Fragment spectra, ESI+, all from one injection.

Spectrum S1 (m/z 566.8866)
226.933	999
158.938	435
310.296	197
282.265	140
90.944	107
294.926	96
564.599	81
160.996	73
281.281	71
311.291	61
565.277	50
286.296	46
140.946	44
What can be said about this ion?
Reads as inorganic or metal-containing ion. tR 700 s.

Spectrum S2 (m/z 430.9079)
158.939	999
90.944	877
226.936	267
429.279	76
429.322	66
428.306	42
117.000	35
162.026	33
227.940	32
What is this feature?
Reads as inorganic or metal-containing ion. tR 672 s.

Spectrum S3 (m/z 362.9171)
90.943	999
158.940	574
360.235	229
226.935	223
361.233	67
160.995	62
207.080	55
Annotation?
Reads as inorganic or metal-containing ion. tR 718 s.

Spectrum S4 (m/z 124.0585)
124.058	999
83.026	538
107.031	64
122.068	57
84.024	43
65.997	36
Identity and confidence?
Best ion formula, uncertain: C2H7N5Na+. This scan alone may not settle the call. tR 734 s.

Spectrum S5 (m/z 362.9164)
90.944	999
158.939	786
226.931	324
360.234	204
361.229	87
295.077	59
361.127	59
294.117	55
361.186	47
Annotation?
Reads as inorganic or metal-containing ion. tR 700 s.

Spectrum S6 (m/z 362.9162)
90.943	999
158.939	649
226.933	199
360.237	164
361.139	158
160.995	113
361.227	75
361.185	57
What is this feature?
Reads as inorganic or metal-containing ion. tR 698 s.

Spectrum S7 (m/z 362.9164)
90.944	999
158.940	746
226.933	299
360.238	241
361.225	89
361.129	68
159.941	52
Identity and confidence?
Reads as inorganic or metal-containing ion. tR 721 s.

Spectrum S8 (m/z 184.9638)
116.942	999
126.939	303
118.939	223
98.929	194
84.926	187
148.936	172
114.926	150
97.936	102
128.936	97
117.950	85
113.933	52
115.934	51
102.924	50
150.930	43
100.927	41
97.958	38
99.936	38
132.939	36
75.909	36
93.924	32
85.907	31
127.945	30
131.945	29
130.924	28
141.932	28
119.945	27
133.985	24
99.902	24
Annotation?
Reads as inorganic or metal-containing ion. tR 740 s.

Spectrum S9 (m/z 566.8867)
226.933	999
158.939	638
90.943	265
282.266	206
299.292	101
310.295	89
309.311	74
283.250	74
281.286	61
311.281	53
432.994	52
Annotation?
Reads as inorganic or metal-containing ion. tR 697 s.

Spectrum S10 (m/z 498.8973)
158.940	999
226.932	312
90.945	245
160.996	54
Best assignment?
Reads as inorganic or metal-containing ion. tR 716 s.

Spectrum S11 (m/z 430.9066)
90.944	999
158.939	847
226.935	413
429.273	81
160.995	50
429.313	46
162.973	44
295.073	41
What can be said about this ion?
Reads as inorganic or metal-containing ion. tR 670 s.

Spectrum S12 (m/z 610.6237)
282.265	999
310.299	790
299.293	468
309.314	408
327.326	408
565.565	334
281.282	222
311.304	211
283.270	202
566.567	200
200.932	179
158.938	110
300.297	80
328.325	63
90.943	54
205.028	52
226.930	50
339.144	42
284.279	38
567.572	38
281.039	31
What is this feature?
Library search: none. Ranked ion formulas (unconfirmed): C38H80N3O2+, score 0.20. Neutral losses: C2H7N to 565.565. tR 679 s.

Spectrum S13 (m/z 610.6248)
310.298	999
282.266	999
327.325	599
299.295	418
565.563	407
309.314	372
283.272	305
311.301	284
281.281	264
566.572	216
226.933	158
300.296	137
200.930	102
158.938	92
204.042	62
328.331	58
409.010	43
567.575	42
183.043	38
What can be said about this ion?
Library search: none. Ranked ion formulas (unconfirmed): C38H80N3O2+, score 0.50. If C38H80N3O2+: fragments: 565.563 C36H73N2O2+, 327.325 C21H43O2+, 309.314 C21H41O+, 299.295 C19H39O2+, 281.281 C19H37O+. Neutral losses: C2H7N to 565.563. tR 680 s.

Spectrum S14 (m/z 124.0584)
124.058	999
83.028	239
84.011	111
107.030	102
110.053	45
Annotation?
Best ion formula, uncertain: C2H7N5Na+. This scan alone may not settle the call. tR 731 s.

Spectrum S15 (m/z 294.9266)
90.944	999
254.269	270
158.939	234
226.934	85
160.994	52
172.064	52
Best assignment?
Reads as inorganic or metal-containing ion. tR 674 s.

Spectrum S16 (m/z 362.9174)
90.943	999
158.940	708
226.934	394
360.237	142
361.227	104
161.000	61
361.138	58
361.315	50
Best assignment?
Reads as inorganic or metal-containing ion. tR 725 s.

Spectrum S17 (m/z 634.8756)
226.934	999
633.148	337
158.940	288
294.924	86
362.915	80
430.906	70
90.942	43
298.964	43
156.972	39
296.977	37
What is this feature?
Reads as inorganic or metal-containing ion. tR 689 s.

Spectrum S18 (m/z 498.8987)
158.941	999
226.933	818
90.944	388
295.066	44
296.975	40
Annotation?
Reads as inorganic or metal-containing ion. tR 692 s.

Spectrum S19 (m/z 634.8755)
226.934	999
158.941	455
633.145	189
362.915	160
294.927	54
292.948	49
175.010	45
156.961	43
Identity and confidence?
Reads as inorganic or metal-containing ion. tR 687 s.

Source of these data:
Sample origin: Cyanobacteria
MS platform: maXis
Study design: Cyanobacteria crude extracts and solid-phase extraction (SPE) fractions were analysed by LC-MS/MS for molecular networking. The runs include extracts, fractions, pooled QC and methanol blanks, with no designed comparison between conditions.
Preparation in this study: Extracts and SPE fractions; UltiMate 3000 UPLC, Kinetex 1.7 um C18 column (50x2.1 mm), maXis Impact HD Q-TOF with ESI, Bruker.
Method: C18 reversed phase, ESI, maXis Q-TOF
Data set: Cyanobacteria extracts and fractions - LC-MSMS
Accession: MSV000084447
